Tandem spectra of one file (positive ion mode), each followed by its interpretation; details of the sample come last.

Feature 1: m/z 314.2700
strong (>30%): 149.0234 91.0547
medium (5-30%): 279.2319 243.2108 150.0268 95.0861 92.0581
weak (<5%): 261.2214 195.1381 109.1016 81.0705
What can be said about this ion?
Fragments with one fitting formula: 95.0861 C7H11+, 91.0547 C7H7+. Possible markers: 91.0547 (benzyl or tropylium). Elutes at 48.0 min.

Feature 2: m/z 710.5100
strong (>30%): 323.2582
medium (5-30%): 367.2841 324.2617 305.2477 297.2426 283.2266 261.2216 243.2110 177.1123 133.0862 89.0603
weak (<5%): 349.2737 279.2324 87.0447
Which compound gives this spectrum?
Ion C36H72NO12+, likely [M+NH4]+ of C36H68O12; structure open. Estimated probability 0.78. Elutes at 48.4 min.
Assigned peaks: 87.0447: C4H7O2+ | 89.0603: C4H9O2+ | 133.0862: C6H13O3+ | 177.1123: C8H17O4+ | 243.2110: C18H27+ | 261.2216: C18H29O+ | 283.2266: C17H31O3+ | 297.2426: C18H33O3+ | 305.2477: C20H33O2+ | 323.2582: C20H35O3+ | 367.2841: C22H39O4+

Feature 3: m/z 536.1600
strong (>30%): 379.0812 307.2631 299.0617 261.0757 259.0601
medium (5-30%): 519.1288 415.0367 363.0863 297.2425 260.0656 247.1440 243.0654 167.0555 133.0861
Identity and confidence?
No annotation. Elutes at 47.7 min.

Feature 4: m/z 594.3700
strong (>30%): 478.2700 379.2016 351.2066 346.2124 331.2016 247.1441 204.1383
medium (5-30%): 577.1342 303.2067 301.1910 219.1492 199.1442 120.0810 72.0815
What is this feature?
Fragments with one fitting formula: 120.0810 C8H10N+, 72.0815 C4H10N+. Possible markers: 120.0810 (phenylalanine immonium). Elutes at 48.1 min.

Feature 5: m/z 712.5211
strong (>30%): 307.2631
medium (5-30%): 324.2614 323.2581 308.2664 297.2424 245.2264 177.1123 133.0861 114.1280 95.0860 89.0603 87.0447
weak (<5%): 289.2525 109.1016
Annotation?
Ion C36H74NO12+, likely [M+NH4]+ of C36H70O12; structure open. Likely class: Fatty Acyls. Estimated probability 0.82. Elutes at 48.3 min.
Ranked candidates for C36H70O12 [M+NH4]+: CCCCCCC(O)CC=CCCCCCCCC(=O)OCCOCCOCCOCCOCCOCCOCCOCCOCCO (in silico) 0.10 | none of these 0.90
Assigned peaks: 87.0447: C4H7O2+ | 89.0603: C4H9O2+ | 95.0860: C7H11+ | 109.1016: C8H13+ | 133.0861: C6H13O3+ | 177.1123: C8H17O4+ | 245.2264: C18H29+ | 289.2525: C20H33O+ | 297.2424: C18H33O3+ | 307.2631: C20H35O2+ | 323.2581: C20H35O3+

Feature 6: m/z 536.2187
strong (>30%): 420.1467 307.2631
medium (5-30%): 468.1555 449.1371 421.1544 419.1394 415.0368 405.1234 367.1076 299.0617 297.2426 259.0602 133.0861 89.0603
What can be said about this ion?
Fragments with one fitting formula: 89.0603 C4H9O2+. Elutes at 48.3 min.

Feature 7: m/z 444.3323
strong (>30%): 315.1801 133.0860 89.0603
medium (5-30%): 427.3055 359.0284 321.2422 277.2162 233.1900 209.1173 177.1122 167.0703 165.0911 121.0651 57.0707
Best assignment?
Likely CC(C)(C)CC(C)(C)c1ccc(OCCOCCOCCOCCOCCO)cc1 (C24H42O6, [M+NH4]+). Likely class: Benzene and substituted derivatives. Estimated probability 0.75. Elutes at 48.3 min.
Ranked candidates for C24H42O6 [M+NH4]+: CC(C)(C)CC(C)(C)c1ccc(OCCOCCOCCOCCOCCO)cc1 0.75 | none of these 0.25
Assigned peaks: 57.0707: C4H9+ (piece *C(C)(C)C) | 121.0651: C8H9O+ | 165.0911: C10H13O2+ | 167.0703: C9H11O3+ | 209.1173: C12H17O3+ | 233.1900: C16H25O+ (piece *CCOc1ccc(C(C)(C)CC(C)(C)C)cc1) | 315.1801: C16H27O6+ (piece *c1ccc(OCCOCCOCCOCCOCCO)cc1) | 427.3055: C24H43O6+

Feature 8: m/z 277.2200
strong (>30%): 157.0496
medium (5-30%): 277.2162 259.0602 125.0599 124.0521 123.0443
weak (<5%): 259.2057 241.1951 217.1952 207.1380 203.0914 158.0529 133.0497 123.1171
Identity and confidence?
Unassigned. Elutes at 47.6 min.

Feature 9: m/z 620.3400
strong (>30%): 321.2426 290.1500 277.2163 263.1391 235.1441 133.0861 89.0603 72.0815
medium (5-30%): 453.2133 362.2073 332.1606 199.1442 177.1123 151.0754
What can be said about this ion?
Fragments with one fitting formula: 89.0603 C4H9O2+, 72.0815 C4H10N+. Possible markers: 89.0603 (polyethylene glycol unit). Elutes at 47.5 min.

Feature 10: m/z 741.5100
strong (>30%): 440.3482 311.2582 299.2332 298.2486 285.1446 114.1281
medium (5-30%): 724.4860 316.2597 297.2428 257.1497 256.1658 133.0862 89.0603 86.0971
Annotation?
Best ion formula, uncertain: C37H69N6O9+. Estimated probability 0.61. Elutes at 48.5 min.
Assigned peaks: 86.0971: C5H12N+ | 114.1281: C7H16N+ | 256.1658: C12H22N3O3+ | 257.1497: C12H21N2O4+ | 285.1446: C13H21N2O5+ | 297.2428: C18H33O3+ | 299.2332: C16H31N2O3+ | 311.2582: C19H35O3+ | 316.2597: C16H34N3O3+ | 724.4860: C37H66N5O9+

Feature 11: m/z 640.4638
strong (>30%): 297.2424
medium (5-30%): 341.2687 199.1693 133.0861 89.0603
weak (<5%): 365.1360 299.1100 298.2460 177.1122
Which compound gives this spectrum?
Ion C32H66NO11+, likely [M+NH4]+ of C32H62O11; structure open. Estimated probability 0.90. Elutes at 48.5 min.
Assigned peaks: 89.0603: C4H9O2+ | 133.0861: C6H13O3+ | 199.1693: C12H23O2+ | 297.2424: C18H33O3+ | 341.2687: C20H37O4+

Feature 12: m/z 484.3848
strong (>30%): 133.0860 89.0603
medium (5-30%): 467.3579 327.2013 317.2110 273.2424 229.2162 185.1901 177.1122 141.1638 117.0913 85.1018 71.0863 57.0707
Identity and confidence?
[M+NH4]+ of C24H50O8; a weak lead is CCCCCCCCCCOCCOCCOCCOCCOCCOCCOCCO or something close to it. Likely class: Organooxygen compounds. Estimated probability 0.67. Elutes at 47.6 min.
Ranked candidates for C24H50O8 [M+NH4]+: CCCCCCCCCCOCCOCCOCCOCCOCCOCCOCCO 0.67 | none of these 0.33
Assigned peaks: 57.0707: C4H9+ | 71.0863: C5H11+ | 85.1018: C6H13+ | 89.0603: C4H9O2+ | 117.0913: C6H13O2+ | 133.0860: C6H13O3+ | 141.1638: C10H21+ | 177.1122: C8H17O4+ | 185.1901: C12H25O+ | 229.2162: C14H29O2+ | 327.2013: C14H31O8+ | 467.3579: C24H51O8+

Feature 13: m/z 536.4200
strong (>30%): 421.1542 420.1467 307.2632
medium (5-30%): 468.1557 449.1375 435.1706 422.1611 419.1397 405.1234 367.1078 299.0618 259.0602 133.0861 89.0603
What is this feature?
Fragments with one fitting formula: 89.0603 C4H9O2+. Elutes at 48.4 min.

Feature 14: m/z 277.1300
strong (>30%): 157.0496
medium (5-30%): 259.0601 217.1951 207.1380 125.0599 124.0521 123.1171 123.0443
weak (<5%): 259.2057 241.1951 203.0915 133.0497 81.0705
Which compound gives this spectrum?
[M+H]+ of C12H20O7; a weak lead is Triethyl citrate, CCOC(=O)CC(O)(CC(=O)OCC)C(=O)OCC or something close to it. Estimated probability 0.58. Elutes at 47.5 min.
Ranked candidates for C12H20O7 [M+H]+: Triethyl citrate, CCOC(=O)CC(O)(CC(=O)OCC)C(=O)OCC 0.12 | none of these 0.88
Assigned peaks: 123.0443: C7H7O2+ | 123.1171: C9H15+ | 125.0599: C7H9O2+ | 157.0496: C7H9O4+

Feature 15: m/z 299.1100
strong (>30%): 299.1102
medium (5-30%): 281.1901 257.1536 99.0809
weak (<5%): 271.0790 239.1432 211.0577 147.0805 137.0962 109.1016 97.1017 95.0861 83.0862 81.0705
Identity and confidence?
Best ion formula, uncertain: C12H20NaO7+. The call may need more than this one scan. Estimated probability 0.67. Elutes at 48.0 min.
Ranked candidates for C12H20O7 [M+Na]+: Triethyl citrate, CCOC(=O)CC(O)(CC(=O)OCC)C(=O)OCC 0.23 | none of these 0.77
Assigned peaks: 81.0705: C6H9+ | 83.0862: C6H11+ | 95.0861: C7H11+ | 97.1017: C7H13+ | 99.0809: C6H11O+ | 109.1016: C8H13+ | 137.0962: C9H13O+ | 147.0805: C10H11O+ | 211.0577: C8H12NaO5+ | 271.0790: C10H16NaO7+ | 299.1102: precursor

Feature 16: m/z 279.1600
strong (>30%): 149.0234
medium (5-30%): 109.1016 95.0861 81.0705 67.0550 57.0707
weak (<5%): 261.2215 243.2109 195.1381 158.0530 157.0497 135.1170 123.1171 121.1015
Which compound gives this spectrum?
Ion C16H23O4+, likely [M+H]+ of C16H22O4; structure open. Estimated probability 0.76. Elutes at 48.3 min.
Ranked candidates for C16H22O4 [M+H]+: Dibutyl phthalate, CCCCOC(=O)c1ccccc1C(=O)OCCCC 0.23 | Diisobutyl phthalate, CC(C)COC(=O)c1ccccc1C(=O)OCC(C)C 0.07 | none of these 0.70
Assigned peaks: 57.0707: C4H9+ | 67.0550: C5H7+ | 81.0705: C6H9+ | 95.0861: C7H11+ | 109.1016: C8H13+ | 123.1171: C9H15+ | 149.0234: C8H5O3+

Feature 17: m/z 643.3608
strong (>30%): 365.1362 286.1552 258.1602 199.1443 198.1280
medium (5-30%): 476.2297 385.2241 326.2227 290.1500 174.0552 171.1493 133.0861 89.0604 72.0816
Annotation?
Fragments with one fitting formula: 133.0861 C6H13O3+, 89.0604 C4H9O2+, 72.0816 C4H10N+. Possible markers: 133.0861 (polyethylene glycol unit), 89.0604 (polyethylene glycol unit). Elutes at 48.4 min.

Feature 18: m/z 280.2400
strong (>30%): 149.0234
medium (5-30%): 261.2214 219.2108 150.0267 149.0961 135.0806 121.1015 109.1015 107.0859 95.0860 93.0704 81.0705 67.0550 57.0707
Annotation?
Fragments with one fitting formula: 121.1015 C9H13+, 109.1015 C8H13+, 107.0859 C8H11+, 95.0860 C7H11+, 93.0704 C7H9+, 81.0705 C6H9+, 67.0550 C5H7+, 57.0707 C4H9+. Elutes at 47.5 min.

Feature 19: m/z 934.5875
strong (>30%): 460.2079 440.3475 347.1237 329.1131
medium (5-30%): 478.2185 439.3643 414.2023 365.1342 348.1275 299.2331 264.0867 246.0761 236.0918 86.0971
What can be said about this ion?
[M+H]+ of C47H79N7O12; a weak lead is Aspercryptin, CCCCCCCCCCC(CO)NC(=O)C(CC(N)=O)NC(=O)C(CCCCCC)NC(=O)C(NC(=O)C(NC(=O)C(CO)N1Cc2c(cc(O)c(C)c2OC)C1=O)C(C)O)C(C)CC or something close to it. Estimated probability 0.63. Elutes at 48.1 min.
Ranked candidates for C47H79N7O12 [M+H]+: Aspercryptin, CCCCCCCCCCC(CO)NC(=O)C(CC(N)=O)NC(=O)C(CCCCCC)NC(=O)C(NC(=O)C(NC(=O)C(CO)N1Cc2c(cc(O)c(C)c2OC)C1=O)C(C)O)C(C)CC 0.63 | none of these 0.37
Assigned peaks: 86.0971: C5H12N+ | 236.0918: C12H14NO4+ | 246.0761: C13H12NO4+ | 264.0867: C13H14NO5+ | 299.2331: C16H31N2O3+

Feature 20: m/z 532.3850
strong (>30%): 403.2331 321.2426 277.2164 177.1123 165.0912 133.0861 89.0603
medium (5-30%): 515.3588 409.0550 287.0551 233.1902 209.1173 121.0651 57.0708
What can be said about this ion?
Likely CC(C)(C)CC(C)(C)c1ccc(OCCOCCOCCOCCOCCOCCOCCO)cc1 (C28H50O8, [M+NH4]+). Likely class: Benzene and substituted derivatives. Estimated probability 0.76. Elutes at 48.0 min.
Ranked candidates for C28H50O8 [M+NH4]+: CC(C)(C)CC(C)(C)c1ccc(OCCOCCOCCOCCOCCOCCOCCO)cc1 0.76 | none of these 0.24
Assigned peaks: 57.0708: C4H9+ (piece *C(C)(C)C) | 121.0651: C8H9O+ | 165.0912: C10H13O2+ | 209.1173: C12H17O3+ | 233.1902: C16H25O+ (piece *CCOc1ccc(C(C)(C)CC(C)(C)C)cc1) | 277.2164: C18H29O2+ (piece *CCOCCOc1ccc(C(C)(C)CC(C)(C)C)cc1) | 403.2331: C20H35O8+ (piece *c1ccc(OCCOCCOCCOCCOCCOCCOCCO)cc1) | 515.3588: C28H51O8+

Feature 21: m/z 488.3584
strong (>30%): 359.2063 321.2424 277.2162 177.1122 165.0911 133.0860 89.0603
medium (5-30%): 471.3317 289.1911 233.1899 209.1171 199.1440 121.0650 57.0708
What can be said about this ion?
Likely CC(C)(C)CC(C)(C)c1ccc(OCCOCCOCCOCCOCCOCCO)cc1 (C26H46O7, [M+NH4]+). Likely class: Benzene and substituted derivatives. Estimated probability 0.76. Elutes at 48.2 min.
Ranked candidates for C26H46O7 [M+NH4]+: CC(C)(C)CC(C)(C)c1ccc(OCCOCCOCCOCCOCCOCCO)cc1 0.76 | none of these 0.24
Assigned peaks: 57.0708: C4H9+ (piece *C(C)(C)C) | 121.0650: C8H9O+ | 165.0911: C10H13O2+ | 209.1171: C12H17O3+ | 233.1899: C16H25O+ (piece *CCOc1ccc(C(C)(C)CC(C)(C)C)cc1) | 359.2063: C18H31O7+ (piece *c1ccc(OCCOCCOCCOCCOCCOCCO)cc1) | 471.3317: C26H47O7+

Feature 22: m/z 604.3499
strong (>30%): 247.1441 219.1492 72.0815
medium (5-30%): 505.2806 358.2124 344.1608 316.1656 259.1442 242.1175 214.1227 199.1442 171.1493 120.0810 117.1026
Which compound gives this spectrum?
[M+H]+ of C34H45N5O5; a weak lead is Nidulanin A, C=CC(C)(C)Nc1ccccc1C(=O)CC1NC(=O)C(C(C)C)NC(=O)C(C(C)C)NC(=O)C(Cc2ccccc2)NC1=O or something close to it. Likely class: Carboxylic acids and derivatives. Estimated probability 0.57. Elutes at 48.3 min.
Ranked candidates for C34H45N5O5 [M+H]+: Nidulanin A, C=CC(C)(C)Nc1ccccc1C(=O)CC1NC(=O)C(C(C)C)NC(=O)C(C(C)C)NC(=O)C(Cc2ccccc2)NC1=O 0.57 | C=CC(C)(C)Nc1ccccc1C(=O)CC1NC(=O)C(Cc2ccccc2)NC(=O)C(C(C)C)NC(=O)C(C(C)C)NC1=O 0.05 | none of these 0.38
Assigned peaks: 72.0815: C4H10N+ | 117.1026: C5H13N2O+ | 120.0810: C8H10N+ | 171.1493: C9H19N2O+ | 199.1442: C10H19N2O2+ | 214.1227: C14H16NO+ | 219.1492: C13H19N2O+ | 242.1175: C15H16NO2+ | 247.1441: C14H19N2O2+ | 259.1442: C15H19N2O2+ | 316.1656: C17H22N3O3+ | 344.1608: C18H22N3O4+ | 358.2124: C20H28N3O3+ | 505.2806: C29H37N4O4+

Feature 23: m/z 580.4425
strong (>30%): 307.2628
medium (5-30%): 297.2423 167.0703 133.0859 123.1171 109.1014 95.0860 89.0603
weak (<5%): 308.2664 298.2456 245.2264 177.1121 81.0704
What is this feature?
Ion C30H62NO9+, likely [M+NH4]+ of C30H58O9; structure open. Estimated probability 0.75. Elutes at 47.7 min.
Ranked candidates for C30H58O9 [M+NH4]+: CCCCCCC(O)CC=CCCCCCCCC(=O)OCCOCCOCCOCCOCCOCCO (in silico) 0.14 | none of these 0.86
Assigned peaks: 89.0603: C4H9O2+ | 95.0860: C7H11+ | 109.1014: C8H13+ | 123.1171: C9H15+ | 133.0859: C6H13O3+ | 167.0703: C9H11O3+ | 297.2423: C18H33O3+ | 307.2628: C20H35O2+

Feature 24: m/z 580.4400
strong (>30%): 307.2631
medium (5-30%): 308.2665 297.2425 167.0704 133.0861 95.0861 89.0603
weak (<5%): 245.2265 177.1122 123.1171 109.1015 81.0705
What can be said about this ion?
Ion C30H62NO9+, likely [M+NH4]+ of C30H58O9; structure open. Estimated probability 0.76. Elutes at 48.2 min.
Ranked candidates for C30H58O9 [M+NH4]+: CCCCCCC(O)CC=CCCCCCCCC(=O)OCCOCCOCCOCCOCCOCCO (in silico) 0.14 | none of these 0.86
Assigned peaks: 89.0603: C4H9O2+ | 95.0861: C7H11+ | 109.1015: C8H13+ | 123.1171: C9H15+ | 133.0861: C6H13O3+ | 167.0704: C9H11O3+ | 177.1122: C8H17O4+ | 245.2265: C18H29+ | 297.2425: C18H33O3+ | 307.2631: C20H35O2+

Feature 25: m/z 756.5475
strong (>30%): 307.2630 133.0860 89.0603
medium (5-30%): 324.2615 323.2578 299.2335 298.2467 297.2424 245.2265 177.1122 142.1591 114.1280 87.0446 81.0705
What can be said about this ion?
Fragments with one fitting formula: 142.1591 C9H20N+, 114.1280 C7H16N+, 89.0603 C4H9O2+, 87.0446 C4H7O2+, 81.0705 C6H9+. Possible markers: 89.0603 (polyethylene glycol unit). Elutes at 48.0 min.

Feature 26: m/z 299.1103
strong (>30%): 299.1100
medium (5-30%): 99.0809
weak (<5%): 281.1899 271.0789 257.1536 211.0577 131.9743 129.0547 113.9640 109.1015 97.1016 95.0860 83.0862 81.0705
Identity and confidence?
Best ion formula, uncertain: C12H20NaO7+. This scan alone may not settle the call. Estimated probability 0.80. Elutes at 47.6 min.
Ranked candidates for C12H20O7 [M+Na]+: Triethyl citrate, CCOC(=O)CC(O)(CC(=O)OCC)C(=O)OCC 0.14 | CC(C)OC(=O)CC(O)(CC(=O)O)C(=O)OC(C)C 0.05 | CC(C)OC(=O)CC(O)(CC(=O)OC(C)C)C(=O)O 0.03 | none of these 0.78
Assigned peaks: 81.0705: C6H9+ | 83.0862: C6H11+ | 95.0860: C7H11+ | 97.1016: C7H13+ | 99.0809: C6H11O+ | 109.1015: C8H13+ | 129.0547: C6H9O3+ | 211.0577: C8H12NaO5+ | 271.0789: C10H16NaO7+ | 299.1100: precursor

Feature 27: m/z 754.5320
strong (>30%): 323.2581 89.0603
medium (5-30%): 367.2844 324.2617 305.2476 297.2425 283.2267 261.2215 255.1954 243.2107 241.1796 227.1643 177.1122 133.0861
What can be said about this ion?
Ion C38H76NO13+, likely [M+NH4]+ of C38H72O13; structure open. Estimated probability 0.79. Elutes at 48.4 min.
Assigned peaks: 89.0603: C4H9O2+ | 133.0861: C6H13O3+ | 177.1122: C8H17O4+ | 227.1643: C13H23O3+ | 241.1796: C14H25O3+ | 243.2107: C18H27+ | 255.1954: C15H27O3+ | 261.2215: C18H29O+ | 283.2267: C17H31O3+ | 297.2425: C18H33O3+ | 305.2476: C20H33O2+ | 323.2581: C20H35O3+ | 367.2844: C22H39O4+

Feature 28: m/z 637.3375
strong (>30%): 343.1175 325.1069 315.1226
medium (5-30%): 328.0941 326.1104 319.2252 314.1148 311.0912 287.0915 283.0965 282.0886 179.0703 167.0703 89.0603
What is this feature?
Best ion formula, uncertain: C37H49O9+. Estimated probability 0.77. Elutes at 47.6 min.
Assigned peaks: 167.0703: C9H11O3+ | 179.0703: C10H11O3+ | 282.0886: C17H14O4+• | 283.0965: C17H15O4+ | 287.0915: C16H15O5+ | 311.0912: C18H15O5+ | 315.1226: C18H19O5+ | 325.1069: C19H17O5+ | 343.1175: C19H19O6+

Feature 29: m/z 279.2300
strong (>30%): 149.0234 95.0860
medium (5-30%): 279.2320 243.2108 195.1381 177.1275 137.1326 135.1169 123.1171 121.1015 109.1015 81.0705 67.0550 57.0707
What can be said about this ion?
Best ion formula, uncertain: C18H31O2+. Estimated probability 0.79. Elutes at 48.1 min.
Assigned peaks: 57.0707: C4H9+ | 67.0550: C5H7+ | 81.0705: C6H9+ | 95.0860: C7H11+ | 109.1015: C8H13+ | 121.1015: C9H13+ | 123.1171: C9H15+ | 135.1169: C10H15+ | 137.1326: C10H17+ | 177.1275: C12H17O+ | 195.1381: C12H19O2+ | 243.2108: C18H27+ | 279.2320: precursor

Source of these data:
Organism or sample type: Aspergillus nidulans
MS platform: Q Exactive
Preparation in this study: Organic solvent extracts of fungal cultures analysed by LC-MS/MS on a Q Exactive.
Sample: genotype: rpdA knockdown; extract: organic solvent extract; strain: FGSC A4
Data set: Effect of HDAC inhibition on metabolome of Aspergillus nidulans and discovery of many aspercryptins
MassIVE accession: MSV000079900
